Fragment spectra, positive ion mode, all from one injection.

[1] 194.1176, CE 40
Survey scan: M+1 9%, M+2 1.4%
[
194.1176 : 951 = precursor,
188.9247 : 77,
135.0441 : 999 = C8H7O2+,
116.9680 : 21,
107.0492 : 168 = C7H7O+,
58.0653 : 178 = C3H8N+
]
[M]+ of C11H16NO2; best candidate, uncertain: (4-carboxyphenyl)methyl-trimethylazanium, C[N+](C)(C)Cc1ccc(C(=O)O)cc1. Confidence 0.57. RT 2.6 min.
Chance of each structure for C11H16NO2 [M]+: (4-carboxyphenyl)methyl-trimethylazanium, C[N+](C)(C)Cc1ccc(C(=O)O)cc1, p=0.57 | (3-carboxyphenyl)methyl-trimethylazanium, C[N+](C)(C)Cc1cccc(C(=O)O)c1, p=0.06 | not listed, p=0.37

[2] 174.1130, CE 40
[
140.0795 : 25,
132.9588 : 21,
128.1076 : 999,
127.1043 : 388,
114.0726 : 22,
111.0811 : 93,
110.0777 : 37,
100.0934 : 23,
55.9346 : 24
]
Precursor loses CH2O2 to 128.1076. By mass alone: 128.1076 C7H14NO+, 111.0811 C7H11O+. No confident formula. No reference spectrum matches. RT 2.6 min.

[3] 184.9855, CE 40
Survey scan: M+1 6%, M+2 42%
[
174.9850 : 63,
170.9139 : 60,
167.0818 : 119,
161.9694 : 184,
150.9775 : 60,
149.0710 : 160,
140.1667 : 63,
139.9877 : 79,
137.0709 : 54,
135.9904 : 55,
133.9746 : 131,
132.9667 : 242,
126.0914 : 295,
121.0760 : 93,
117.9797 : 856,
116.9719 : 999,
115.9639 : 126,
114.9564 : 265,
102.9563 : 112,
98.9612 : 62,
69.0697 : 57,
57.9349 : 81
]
Likely inorganic or metal-containing ion. Confidence 0.80. RT 2.6 min.

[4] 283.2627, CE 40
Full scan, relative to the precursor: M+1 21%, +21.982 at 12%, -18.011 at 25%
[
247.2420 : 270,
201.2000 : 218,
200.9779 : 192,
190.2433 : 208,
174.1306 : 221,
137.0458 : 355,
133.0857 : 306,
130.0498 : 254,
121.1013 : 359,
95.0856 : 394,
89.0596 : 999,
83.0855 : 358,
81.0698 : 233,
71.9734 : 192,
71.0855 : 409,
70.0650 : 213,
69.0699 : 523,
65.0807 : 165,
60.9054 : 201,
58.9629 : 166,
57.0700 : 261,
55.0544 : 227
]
Precursor loses 2 H2O to 247.2420. By mass alone: 95.0856 C7H11+, 89.0596 C4H9O2+, 83.0855 C6H11+, 81.0698 C6H9+, 71.0855 C5H11+, 70.0650 C4H8N+, 69.0699 C5H9+, 57.0700 C4H9+, 55.0544 C4H7+. No confident formula. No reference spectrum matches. RT 2.6 min.

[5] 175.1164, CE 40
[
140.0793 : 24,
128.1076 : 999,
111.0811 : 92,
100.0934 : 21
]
No confident formula. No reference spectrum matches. RT 2.7 min.

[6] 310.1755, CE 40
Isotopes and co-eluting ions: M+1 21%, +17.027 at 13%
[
310.1756 : 443 = precursor,
306.0715 : 44,
303.7485 : 52,
299.2649 : 45,
213.1232 : 783 = C10H17N2O3+,
195.1128 : 127 = C10H15N2O2+,
167.1179 : 56 = C9H15N2O+,
129.1602 : 39,
126.0549 : 170 = C6H8NO2+,
116.0704 : 144 = C5H10NO2+,
112.9745 : 41,
98.0600 : 120 = C5H8NO+,
95.9058 : 41,
70.0652 : 999 = C4H8N+,
67.9606 : 37
]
[M+H]+ of C15H23N3O4; probably Pro-Pro-Pro, O=C(O)C1CCCN1C(=O)C1CCCN1C(=O)C1CCCN1 or a near isomer. Likely class: Polypeptides. Confidence 0.79. RT 2.7 min.
Chance of each structure for C15H23N3O4 [M+H]+: Pro-Pro-Pro, O=C(O)C1CCCN1C(=O)C1CCCN1C(=O)C1CCCN1, p=0.79 | not listed, p=0.21

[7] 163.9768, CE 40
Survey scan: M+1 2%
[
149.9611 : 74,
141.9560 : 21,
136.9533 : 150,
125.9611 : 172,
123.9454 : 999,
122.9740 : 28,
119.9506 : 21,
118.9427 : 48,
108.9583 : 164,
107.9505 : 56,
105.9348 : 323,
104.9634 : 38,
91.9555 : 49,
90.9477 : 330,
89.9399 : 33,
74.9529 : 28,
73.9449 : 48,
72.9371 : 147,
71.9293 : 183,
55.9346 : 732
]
Likely inorganic or metal-containing ion. Confidence 0.80. RT 2.7 min.

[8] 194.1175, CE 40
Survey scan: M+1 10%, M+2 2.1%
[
194.1176 : 855 = precursor,
188.9245 : 79,
135.0441 : 999 = C8H7O2+,
116.9679 : 25,
107.0492 : 172 = C7H7O+,
58.0654 : 143 = C3H8N+
]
[M]+ of C11H16NO2; best candidate, uncertain: (4-carboxyphenyl)methyl-trimethylazanium, C[N+](C)(C)Cc1ccc(C(=O)O)cc1. Confidence 0.57. RT 2.7 min.
Chance of each structure for C11H16NO2 [M]+: (4-carboxyphenyl)methyl-trimethylazanium, C[N+](C)(C)Cc1ccc(C(=O)O)cc1, p=0.57 | (3-carboxyphenyl)methyl-trimethylazanium, C[N+](C)(C)Cc1cccc(C(=O)O)c1, p=0.06 | not listed, p=0.37

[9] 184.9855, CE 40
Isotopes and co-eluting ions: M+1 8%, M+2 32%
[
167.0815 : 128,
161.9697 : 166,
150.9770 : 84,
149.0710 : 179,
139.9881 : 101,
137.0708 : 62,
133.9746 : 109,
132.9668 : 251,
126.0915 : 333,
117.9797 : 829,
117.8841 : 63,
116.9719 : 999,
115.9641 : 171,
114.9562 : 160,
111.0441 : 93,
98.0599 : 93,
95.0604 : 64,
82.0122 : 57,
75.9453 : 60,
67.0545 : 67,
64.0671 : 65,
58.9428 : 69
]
Likely inorganic or metal-containing ion. Confidence 0.80. RT 2.7 min.

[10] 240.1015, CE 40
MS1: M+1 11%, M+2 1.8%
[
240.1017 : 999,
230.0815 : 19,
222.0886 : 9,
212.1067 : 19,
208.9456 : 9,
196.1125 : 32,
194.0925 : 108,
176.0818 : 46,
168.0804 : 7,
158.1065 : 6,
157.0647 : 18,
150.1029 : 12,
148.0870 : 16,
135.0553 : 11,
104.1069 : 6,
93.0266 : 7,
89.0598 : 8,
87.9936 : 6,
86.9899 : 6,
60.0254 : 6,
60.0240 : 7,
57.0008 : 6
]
Ion formula C15H14NO2+; adduct and structure open. This scan alone may not settle the call. RT 2.7 min.

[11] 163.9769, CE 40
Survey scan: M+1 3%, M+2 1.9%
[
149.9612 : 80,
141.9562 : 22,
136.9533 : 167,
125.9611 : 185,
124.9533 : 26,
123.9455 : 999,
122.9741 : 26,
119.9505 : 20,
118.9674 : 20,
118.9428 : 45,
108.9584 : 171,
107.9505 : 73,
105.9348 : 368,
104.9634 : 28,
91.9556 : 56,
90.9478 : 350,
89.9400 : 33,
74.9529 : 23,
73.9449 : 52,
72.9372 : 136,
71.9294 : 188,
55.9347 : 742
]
Likely inorganic or metal-containing ion. Confidence 0.80. RT 2.7 min.

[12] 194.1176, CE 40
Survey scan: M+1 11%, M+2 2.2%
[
194.1177 : 863 = precursor,
188.9246 : 87,
135.0441 : 999 = C8H7O2+,
107.0492 : 153 = C7H7O+,
58.0654 : 172 = C3H8N+
]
[M]+ of C11H16NO2; best candidate, uncertain: (4-carboxyphenyl)methyl-trimethylazanium, C[N+](C)(C)Cc1ccc(C(=O)O)cc1. Confidence 0.57. RT 2.7 min.
Chance of each structure for C11H16NO2 [M]+: (4-carboxyphenyl)methyl-trimethylazanium, C[N+](C)(C)Cc1ccc(C(=O)O)cc1, p=0.57 | (3-carboxyphenyl)methyl-trimethylazanium, C[N+](C)(C)Cc1cccc(C(=O)O)c1, p=0.06 | not listed, p=0.37

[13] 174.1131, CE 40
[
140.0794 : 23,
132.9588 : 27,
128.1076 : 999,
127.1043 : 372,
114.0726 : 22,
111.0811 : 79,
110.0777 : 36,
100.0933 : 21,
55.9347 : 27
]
Precursor loses CH2O2 to 128.1076. By mass alone: 128.1076 C7H14NO+, 111.0811 C7H11O+. No confident formula. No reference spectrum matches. RT 2.7 min.

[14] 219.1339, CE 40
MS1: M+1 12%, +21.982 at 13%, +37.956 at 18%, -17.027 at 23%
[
219.1337 : 155 = precursor,
193.0034 : 78,
180.8885 : 79,
179.9315 : 69,
178.0163 : 86,
176.1182 : 73,
174.9928 : 119,
173.1286 : 550 = C8H17N2O2+,
163.9997 : 78,
161.0137 : 187,
160.0055 : 178,
145.9902 : 155,
144.1362 : 64,
144.0445 : 83,
132.1021 : 569 = C6H14NO2+,
122.9812 : 63,
86.0965 : 999 = C5H12N+,
79.0137 : 70,
69.0698 : 76 = C5H9+,
67.0547 : 60 = C5H7+,
64.0876 : 58,
60.0446 : 820 = C2H6NO+
]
[M+H]+ of C9H18N2O4; a weak lead is Serylleucine, CC(C)CC(NC(=O)C(N)CO)C(=O)O or something close to it. Confidence 0.62. RT 2.8 min.
Chance of each structure for C9H18N2O4 [M+H]+: Serylleucine, CC(C)CC(NC(=O)C(N)CO)C(=O)O, p=0.62 | Ser-Ile, CCC(C)C(NC(=O)C(N)CO)C(=O)O, p=0.05 | not listed, p=0.33

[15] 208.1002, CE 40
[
208.1001 : 467 = precursor,
149.0598 : 923,
126.0220 : 999 = C2H8NO3S+,
108.0114 : 107 = C2H6NO2S+,
107.0491 : 291 = C7H7O+,
105.0699 : 93 = C8H9+,
83.0855 : 247 = C6H11+ from *C1CCCCC1,
60.0811 : 36,
58.0656 : 52 = C3H8N+,
55.0545 : 91 = C4H7+
]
[M+H]+ of C8H17NO3S, probably CHES, O=S(=O)(O)CCNC1CCCCC1. Confidence 0.74. The spectrum may be mixed. RT 2.8 min.
Chance of each structure for C8H17NO3S [M+H]+: CHES, O=S(=O)(O)CCNC1CCCCC1, p=0.74 | not listed, p=0.26

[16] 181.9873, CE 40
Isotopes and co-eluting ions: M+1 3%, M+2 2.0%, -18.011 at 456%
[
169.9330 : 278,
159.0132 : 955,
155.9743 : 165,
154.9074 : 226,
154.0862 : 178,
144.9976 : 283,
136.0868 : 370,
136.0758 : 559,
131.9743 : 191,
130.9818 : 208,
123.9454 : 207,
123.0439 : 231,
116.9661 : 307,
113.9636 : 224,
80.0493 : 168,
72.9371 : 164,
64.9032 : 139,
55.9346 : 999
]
Likely inorganic or metal-containing ion. Confidence 0.80. RT 2.8 min.

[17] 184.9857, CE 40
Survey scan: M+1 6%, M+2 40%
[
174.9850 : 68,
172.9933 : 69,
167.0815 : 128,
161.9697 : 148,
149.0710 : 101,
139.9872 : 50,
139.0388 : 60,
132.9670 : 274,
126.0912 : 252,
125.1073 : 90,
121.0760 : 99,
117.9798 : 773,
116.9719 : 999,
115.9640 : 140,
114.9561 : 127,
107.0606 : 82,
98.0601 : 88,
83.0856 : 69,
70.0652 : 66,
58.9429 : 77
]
Likely inorganic or metal-containing ion. Confidence 0.80. RT 2.8 min.

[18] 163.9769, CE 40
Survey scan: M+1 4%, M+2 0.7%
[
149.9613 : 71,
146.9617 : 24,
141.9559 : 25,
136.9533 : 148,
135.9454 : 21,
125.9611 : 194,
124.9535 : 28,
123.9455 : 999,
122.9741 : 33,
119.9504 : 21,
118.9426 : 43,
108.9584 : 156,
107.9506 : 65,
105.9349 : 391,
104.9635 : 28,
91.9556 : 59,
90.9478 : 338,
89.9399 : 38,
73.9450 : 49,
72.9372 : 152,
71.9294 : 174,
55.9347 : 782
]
Likely inorganic or metal-containing ion. Confidence 0.80. RT 2.8 min.

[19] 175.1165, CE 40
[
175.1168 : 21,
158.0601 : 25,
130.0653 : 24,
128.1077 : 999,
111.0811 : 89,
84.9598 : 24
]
No confident formula. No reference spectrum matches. RT 2.8 min.

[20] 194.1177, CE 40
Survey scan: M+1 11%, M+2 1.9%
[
194.1177 : 931 = precursor,
188.9248 : 72,
135.0441 : 999 = C8H7O2+,
107.0491 : 165 = C7H7O+,
58.0654 : 176 = C3H8N+
]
[M]+ of C11H16NO2; best candidate, uncertain: (4-carboxyphenyl)methyl-trimethylazanium, C[N+](C)(C)Cc1ccc(C(=O)O)cc1. Confidence 0.57. RT 2.8 min.
Chance of each structure for C11H16NO2 [M]+: (4-carboxyphenyl)methyl-trimethylazanium, C[N+](C)(C)Cc1ccc(C(=O)O)cc1, p=0.57 | (3-carboxyphenyl)methyl-trimethylazanium, C[N+](C)(C)Cc1cccc(C(=O)O)c1, p=0.06 | not listed, p=0.37

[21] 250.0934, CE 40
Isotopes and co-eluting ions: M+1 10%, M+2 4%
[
250.0931 : 178 = precursor,
224.2139 : 22,
188.9248 : 25,
136.0619 : 999 = C5H6N5+,
123.8827 : 21,
110.0714 : 27,
97.9069 : 21
]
Best ion formula, uncertain: C10H12N5O3+. Confidence 0.72. RT 2.8 min.
Chance of each structure for C10H11N5O3 [M+H]+: Nc1ncnc2c1ncn2C1OC(CO)C2OC21, p=0.16 | 2-(6-aminopurin-9-yl)-5-methylideneoxolane-3,4-diol, C=C1OC(n2cnc3c(N)ncnc32)C(O)C1O, p=0.06 | 3-(6-aminopurin-9-yl)-2-oxabicyclo[3.1.0]hexane-5,6-diol, Nc1ncnc2c1ncn2C1CC2(O)C(O)C2O1, p=0.05 | not listed, p=0.73

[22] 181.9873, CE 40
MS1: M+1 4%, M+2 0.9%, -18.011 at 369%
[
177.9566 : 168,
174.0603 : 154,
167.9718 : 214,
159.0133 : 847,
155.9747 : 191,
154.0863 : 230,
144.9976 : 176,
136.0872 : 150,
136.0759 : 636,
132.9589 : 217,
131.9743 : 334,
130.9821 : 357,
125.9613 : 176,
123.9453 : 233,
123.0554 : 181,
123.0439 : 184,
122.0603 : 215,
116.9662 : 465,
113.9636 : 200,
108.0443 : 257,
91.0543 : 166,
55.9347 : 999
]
Likely inorganic or metal-containing ion. Confidence 0.80. RT 2.8 min.

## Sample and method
Organism or sample type: Homo sapiens
Mass spectrometer: Thermo Q Exactive HF-X Orbitrap
Sample metadata: material: monocytes (cultured cells); method: reversed phase C18, positive mode; treatment: beta-glucan; sample source: Cultured cells; chromatography: Reversed phase; ACQUITY UPLC BEH C18 (100 x 2.1mm,1.7um)
Dataset: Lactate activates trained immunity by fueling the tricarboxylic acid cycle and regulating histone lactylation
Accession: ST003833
